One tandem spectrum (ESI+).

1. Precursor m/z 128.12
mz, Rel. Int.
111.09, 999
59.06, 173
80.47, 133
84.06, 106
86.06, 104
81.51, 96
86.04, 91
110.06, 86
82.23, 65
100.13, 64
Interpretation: Best ion formula, uncertain: C6H14N3+. This spectrum alone may not be enough to confirm it.
Candidates for C6H13N3 [M+H]+, with the chance of each: 3-(3-aminopropylamino)propanenitrile, N#CCCNCCCN: 0.13; other: 0.87

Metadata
Instrument: LTQ Orbitrap Discovery (Thermo Scientific)
Study design: Reference compound standards were analysed by LC-MS or flow injection in positive ion mode to build a library for annotating the human adult urinary metabolome.
Run type: standard
Material: standard: Acetyl-L-carnitin
Data set: MetaboLights MTBLS20 - GNPS Annotation of the human adult urinary metabolome and metabolite identification using ultra high performance liquid chromatography coupled to a LTQ-Orbitrap mass spectrometer
Tags: Homo sapiens
